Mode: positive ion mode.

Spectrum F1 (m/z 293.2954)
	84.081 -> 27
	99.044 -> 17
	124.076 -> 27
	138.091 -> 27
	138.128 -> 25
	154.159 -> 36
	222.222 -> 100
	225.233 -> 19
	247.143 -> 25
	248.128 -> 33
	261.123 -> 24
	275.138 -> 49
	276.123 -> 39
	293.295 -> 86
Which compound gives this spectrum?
Best ion formula, uncertain: C19H37N2+. A better scan would help confirm this. RT 257 s.

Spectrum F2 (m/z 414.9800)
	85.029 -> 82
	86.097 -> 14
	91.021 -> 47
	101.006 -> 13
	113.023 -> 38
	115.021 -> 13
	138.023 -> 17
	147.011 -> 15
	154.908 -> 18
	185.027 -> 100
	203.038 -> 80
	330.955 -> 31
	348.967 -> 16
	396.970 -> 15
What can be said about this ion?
Mass differences fit H2O to 396.970. By mass alone: 113.023 C5H5O3+, 86.097 C5H12N+, 85.029 C4H5O2+. RT 254 s.

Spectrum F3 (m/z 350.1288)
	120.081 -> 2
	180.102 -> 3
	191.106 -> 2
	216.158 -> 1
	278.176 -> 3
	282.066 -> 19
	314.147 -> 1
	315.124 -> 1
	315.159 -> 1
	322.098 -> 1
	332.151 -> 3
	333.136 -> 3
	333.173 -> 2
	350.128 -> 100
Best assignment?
Mass differences fit C5H8 to 282.066. By mass alone: 120.081 C8H10N+. RT 274 s.

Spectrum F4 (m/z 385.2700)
	81.070 -> 22 [C6H9+]
	93.070 -> 19 [C7H9+]
	121.101 -> 27
	149.096 -> 22 [C10H13O+]
	166.123 -> 19 [C10H16NO+]
	202.144 -> 24 [C10H20NO3+]
	304.162 -> 15
	332.157 -> 18
	350.129 -> 19
	350.168 -> 27
	367.259 -> 24 [C20H35N2O4+ (H2O lost)]
	368.134 -> 18
	368.182 -> 20
	385.270 -> 100 [C20H37N2O5+ precursor]
Annotation?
Best ion formula, uncertain: C20H37N2O5+. RT 285 s.

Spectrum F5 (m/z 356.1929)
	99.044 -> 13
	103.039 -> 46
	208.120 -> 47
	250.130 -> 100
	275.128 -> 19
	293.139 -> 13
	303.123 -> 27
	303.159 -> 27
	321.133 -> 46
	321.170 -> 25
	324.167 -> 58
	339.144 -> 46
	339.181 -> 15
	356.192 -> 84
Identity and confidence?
Best ion formula, uncertain: C14H30NO9+. A better scan would help confirm this. RT 253 s.

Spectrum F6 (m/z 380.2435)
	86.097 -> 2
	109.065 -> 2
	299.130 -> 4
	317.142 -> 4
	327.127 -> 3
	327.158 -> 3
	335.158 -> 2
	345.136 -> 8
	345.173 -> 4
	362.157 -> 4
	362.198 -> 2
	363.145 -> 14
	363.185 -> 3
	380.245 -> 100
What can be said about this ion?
By mass alone: 109.065 C7H9O+, 86.097 C5H12N+. Possible markers: 86.097 (leucine or isoleucine immonium). RT 252 s.

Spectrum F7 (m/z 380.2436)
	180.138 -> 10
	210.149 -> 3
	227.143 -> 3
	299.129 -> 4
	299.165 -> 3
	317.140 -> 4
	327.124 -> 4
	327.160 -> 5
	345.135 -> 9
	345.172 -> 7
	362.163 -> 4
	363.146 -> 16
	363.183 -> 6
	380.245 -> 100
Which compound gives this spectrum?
Probably not a sample metabolite as such: calcium adduct ion, CaC15H38N3O5+. RT 278 s.

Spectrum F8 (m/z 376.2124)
	81.036 -> 3
	89.060 -> 3
	99.044 -> 2 [C5H7O2+]
	107.086 -> 5 [C8H11+]
	109.065 -> 2 [C7H9O+]
	125.096 -> 2 [C8H13O+]
	153.091 -> 3 [C9H13O2+]
	204.175 -> 3 [C14H22N+]
	206.068 -> 4
	206.118 -> 18 [C12H16NO2+]
	234.149 -> 9 [C14H20NO2+]
	332.222 -> 6 [C20H30NO3+ (CO2 lost)]
	358.204 -> 8
	376.212 -> 100 [C21H30NO5+ precursor]
Annotation?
Ion C21H30NO5+, likely [M+H]+ of C21H29NO5; structure open. RT 287 s.
Chance of each structure for C21H29NO5 [M+H]+: 0.27 CCC1C2C(CCCN3C(C4CCC(=O)O4)CCC23)OC12C=C(C)C(=O)O2; 0.73 something else

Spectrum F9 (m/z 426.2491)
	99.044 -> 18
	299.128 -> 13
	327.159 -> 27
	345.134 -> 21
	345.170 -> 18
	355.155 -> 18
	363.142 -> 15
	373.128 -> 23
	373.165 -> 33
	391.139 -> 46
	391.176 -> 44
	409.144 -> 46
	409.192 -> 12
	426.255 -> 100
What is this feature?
By mass alone: 99.044 C5H7O2+. RT 262 s.

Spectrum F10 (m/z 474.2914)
	87.044 -> 8 [C4H7O2+]
	89.060 -> 20 [C4H9O2+]
	113.060 -> 100 [C6H9O2+]
	131.070 -> 4 [C6H11O3+]
	133.086 -> 14
What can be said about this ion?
Ion C20H44NO11+, likely [M+NH4]+ of C20H40O11; structure open. RT 266 s.

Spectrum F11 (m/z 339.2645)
	81.070 -> 46 [C6H9+]
	99.081 -> 23 [C6H11O+]
	109.065 -> 45 [C7H9O+]
	111.081 -> 18 [C7H11O+]
	114.092 -> 25 [C6H12NO+]
	117.055 -> 14 [C5H9O3+]
	131.118 -> 26 [C6H15N2O+]
	141.091 -> 100 [C8H13O2+]
	247.099 -> 14
	261.149 -> 20
	271.202 -> 16 [C14H27N2O3+ (C5H8 lost)]
	303.160 -> 27
	322.168 -> 13
	339.266 -> 76 [C19H35N2O3+ precursor]
Identity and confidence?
Best ion formula, uncertain: C19H35N2O3+. RT 288 s.

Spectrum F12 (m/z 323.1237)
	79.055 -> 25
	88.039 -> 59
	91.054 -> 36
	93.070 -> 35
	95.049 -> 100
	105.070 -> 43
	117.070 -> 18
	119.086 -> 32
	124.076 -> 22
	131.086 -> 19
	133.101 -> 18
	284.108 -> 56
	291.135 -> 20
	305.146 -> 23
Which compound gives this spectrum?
By mass alone: 131.086 C10H11+, 124.076 C7H10NO+, 119.086 C9H11+, 117.070 C9H9+, 105.070 C8H9+, 95.049 C6H7O+, 93.070 C7H9+, 91.054 C7H7+, 88.039 C3H6NO2+, 79.055 C6H7+. Possible markers: 91.054 (benzyl or tropylium). RT 280 s.

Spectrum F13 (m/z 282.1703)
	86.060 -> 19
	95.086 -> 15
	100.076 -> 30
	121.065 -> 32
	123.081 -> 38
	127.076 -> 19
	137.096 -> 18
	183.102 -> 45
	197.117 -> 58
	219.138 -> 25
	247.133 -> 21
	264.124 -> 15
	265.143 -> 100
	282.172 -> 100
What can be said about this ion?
Mass differences fit NH3 to 265.143, H2O + NH3 to 247.133. By mass alone: 137.096 C9H13O+, 127.076 C7H11O2+, 123.081 C8H11O+, 121.065 C8H9O+, 100.076 C5H10NO+, 95.086 C7H11+, 86.060 C4H8NO+. RT 261 s.

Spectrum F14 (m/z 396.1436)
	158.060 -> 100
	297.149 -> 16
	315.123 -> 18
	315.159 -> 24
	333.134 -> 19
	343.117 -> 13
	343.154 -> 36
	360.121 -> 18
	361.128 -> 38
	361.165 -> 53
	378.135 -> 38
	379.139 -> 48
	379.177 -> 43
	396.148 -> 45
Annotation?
The ion is C22H22NO6+. A better scan would help confirm this. RT 272 s.

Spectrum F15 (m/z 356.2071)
	89.060 -> 15 [C4H9O2+]
	101.060 -> 6 [C5H9O2+]
	117.055 -> 8 [C5H9O3+]
	127.075 -> 100 [C7H11O2+]
	133.086 -> 6
	177.112 -> 4 [C8H17O4+]
	275.128 -> 4 [C16H19O4+ (C2H11NO2 lost)]
	303.124 -> 5
	303.160 -> 13 [C18H23O4+ (2 H2O + NH3 lost)]
	321.134 -> 8
	339.143 -> 7
Annotation?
Best ion formula, uncertain: C18H30NO6+. RT 265 s.

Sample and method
Source given for the study: Ocean Environmental Samples
Instrument: Q Exactive
Method: Q Exactive
Title: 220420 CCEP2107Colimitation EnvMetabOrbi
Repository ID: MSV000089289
